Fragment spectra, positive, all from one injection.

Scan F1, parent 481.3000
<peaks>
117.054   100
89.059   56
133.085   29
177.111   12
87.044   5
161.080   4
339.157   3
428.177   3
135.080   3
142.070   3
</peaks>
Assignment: Low-mass fragments fit 133.085 C6H13O3+, 117.054 C5H9O3+, 89.059 C4H9O2+. Candidate ion formulas, none certain: C24H41N4O6+ 0.43. Retention 5.9 min.

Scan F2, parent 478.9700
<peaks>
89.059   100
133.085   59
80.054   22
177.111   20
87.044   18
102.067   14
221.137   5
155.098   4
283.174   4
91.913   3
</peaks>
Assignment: Low-mass fragments fit 133.085 C6H13O3+, 89.059 C4H9O2+, 87.044 C4H7O2+. Retention 6.1 min.

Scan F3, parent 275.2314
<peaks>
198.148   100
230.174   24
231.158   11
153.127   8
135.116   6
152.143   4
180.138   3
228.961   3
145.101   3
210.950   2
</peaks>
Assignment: Best ion formula, uncertain: C14H31N2O3+. Retention 7.4 min.
Annotated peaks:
230.174 = C12H24NO3+ (loss of C2H7N)
198.148 = C11H20NO2+ (loss of C3H11NO)
135.116 = C10H15+

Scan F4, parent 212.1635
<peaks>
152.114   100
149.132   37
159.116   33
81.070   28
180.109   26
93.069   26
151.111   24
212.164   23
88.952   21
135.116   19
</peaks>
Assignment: Composition C12H22NO2+; not identified further. Retention 6.6 min.
Annotated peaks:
212.164 = C12H22NO2+ precursor
159.116 = C12H15+ (loss of 2 H2O + NH3)
151.111 = C10H15O+ (loss of C2H7NO)
149.132 = C11H17+ (loss of CH5NO2)
135.116 = C10H15+ (loss of C2H7NO2)
93.069 = C7H9+
81.070 = C6H9+

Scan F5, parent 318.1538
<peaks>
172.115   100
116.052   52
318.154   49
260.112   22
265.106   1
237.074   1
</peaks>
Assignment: Candidate ion formulas, none certain: C15H28NO2S2+ 0.30. Retention 6.4 min.

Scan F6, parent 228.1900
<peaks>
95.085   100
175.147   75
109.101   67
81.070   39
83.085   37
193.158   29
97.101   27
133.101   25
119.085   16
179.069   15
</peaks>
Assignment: No confident match or formula. Retention 8.0 min.

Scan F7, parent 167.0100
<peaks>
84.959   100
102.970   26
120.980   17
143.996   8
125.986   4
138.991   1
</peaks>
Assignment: Reads as calcium adduct ion (CaC3H8N2O2Na+). Retention 6.5 min.

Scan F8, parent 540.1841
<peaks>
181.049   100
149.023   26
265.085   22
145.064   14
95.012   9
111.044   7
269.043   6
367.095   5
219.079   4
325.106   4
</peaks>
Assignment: Low-mass fragments fit 111.044 C6H7O2+, 95.012 C5H3O2+. Retention 6.9 min.

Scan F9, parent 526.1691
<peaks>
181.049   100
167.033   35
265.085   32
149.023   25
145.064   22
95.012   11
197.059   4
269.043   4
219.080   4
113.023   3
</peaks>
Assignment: Candidate ion formulas, none certain: C27H28NO10+ 0.53. If C27H28NO10+: fragment formulas: 265.085 C17H13O3+, 181.049 C9H9O4+, 167.033 C8H7O4+, 149.023 C8H5O3+, 145.064 C10H9O+, 95.012 C5H3O2+. Retention 5.9 min.

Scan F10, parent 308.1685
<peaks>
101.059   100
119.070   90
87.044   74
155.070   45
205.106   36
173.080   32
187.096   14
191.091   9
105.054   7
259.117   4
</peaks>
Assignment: Tentatively COC(=O)CC(C)OC(=O)CC(C)OC(=O)CC(C)O (C13H22O7, [M+NH4]+). Likely class: Carboxylic acids and derivatives. Retention 6.2 min.
Possible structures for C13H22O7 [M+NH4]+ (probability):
0.51 COC(=O)CC(C)OC(=O)CC(C)OC(=O)CC(C)O
0.49 none of these
Annotated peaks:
259.117 = C12H19O6+ (loss of CH7NO)
205.106 = C9H17O5+
191.091 = C8H15O5+
187.096 = C9H15O4+
173.080 = C8H13O4+
155.070 = C8H11O3+
119.070 = C5H11O3+
105.054 = C4H9O3+
101.059 = C5H9O2+
87.044 = C4H7O2+

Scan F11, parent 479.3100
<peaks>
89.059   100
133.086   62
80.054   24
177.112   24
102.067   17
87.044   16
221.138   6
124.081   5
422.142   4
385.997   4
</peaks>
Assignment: Low-mass fragments fit 133.086 C6H13O3+, 89.059 C4H9O2+, 87.044 C4H7O2+. Candidate ion formulas, none certain: C24H48O7P+ 0.23; C26H43N2O6+ 0.14. Retention 6.1 min.

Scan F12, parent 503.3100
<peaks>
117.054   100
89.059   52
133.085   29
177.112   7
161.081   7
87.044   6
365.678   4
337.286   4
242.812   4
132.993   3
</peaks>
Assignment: Low-mass fragments fit 161.081 C7H13O4+, 133.085 C6H13O3+, 117.054 C5H9O3+, 89.059 C4H9O2+, 87.044 C4H7O2+. Candidate ion formulas, none certain: C26H48O7P+ 0.40; C28H43N2O6+ 0.14. Retention 6.0 min.

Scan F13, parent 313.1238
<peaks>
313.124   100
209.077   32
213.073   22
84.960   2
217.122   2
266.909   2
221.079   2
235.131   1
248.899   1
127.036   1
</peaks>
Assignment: Tentatively COC(=O)CC(C)OC(=O)CC(C)OC(=O)CC(C)O (C13H22O7, [M+Na]+). Retention 6.2 min.
Possible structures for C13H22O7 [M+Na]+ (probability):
0.60 COC(=O)CC(C)OC(=O)CC(C)OC(=O)CC(C)O
0.40 none of these
Annotated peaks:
313.124 = C13H22NaO7+ precursor
221.079 = C12H13O4+ (loss of CH9NaO3)
213.073 = C8H14NaO5+
209.077 = C9H14NaO4+
127.036 = C4H8NaO3+

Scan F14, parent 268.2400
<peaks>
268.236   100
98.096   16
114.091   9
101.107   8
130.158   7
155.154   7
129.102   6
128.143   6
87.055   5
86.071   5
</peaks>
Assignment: Low-mass fragments fit 87.055 C3H7N2O+, 86.071 C3H8N3+. Retention 7.7 min.

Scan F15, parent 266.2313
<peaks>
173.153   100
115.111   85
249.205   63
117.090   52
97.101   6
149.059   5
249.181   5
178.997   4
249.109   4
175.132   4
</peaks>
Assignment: [M+NH4]+ of C13H28O4, probably Tri(propylene glycol) butyl ether, CCCCOCC(C)OCC(C)OCC(C)O. Likely class: Organooxygen compounds. Retention 8.0 min.
Possible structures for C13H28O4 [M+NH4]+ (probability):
0.71 Tri(propylene glycol) butyl ether, CCCCOCC(C)OCC(C)OCC(C)O
0.08 3-[3-(3-butoxypropoxy)propoxy]propan-1-ol, CCCCOCCCOCCCOCCCO
0.21 none of these
Annotated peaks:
249.205 = C13H29O4+ (loss of NH3)
173.153 = C10H21O2+ (*C(C)COC(C)COCCCC)
117.090 = C6H13O2+ (*CC(C)OCC(C)O)
115.111 = C7H15O+ (*C(C)COCCCC)
97.101 = C7H13+

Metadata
Source given for the study: environmental samples
Mass spectrometer: Q Exactive
Preparation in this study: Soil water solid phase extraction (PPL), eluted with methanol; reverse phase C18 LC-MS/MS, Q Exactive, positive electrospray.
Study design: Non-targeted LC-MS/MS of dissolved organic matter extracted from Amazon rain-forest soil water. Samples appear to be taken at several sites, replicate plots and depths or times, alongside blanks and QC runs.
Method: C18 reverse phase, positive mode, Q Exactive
Material: soil dissolved organic matter
Setting: Amazon rain-forest soil
Extract: solid phase extraction (PPL), methanol
Dataset: Soil DOM
Repository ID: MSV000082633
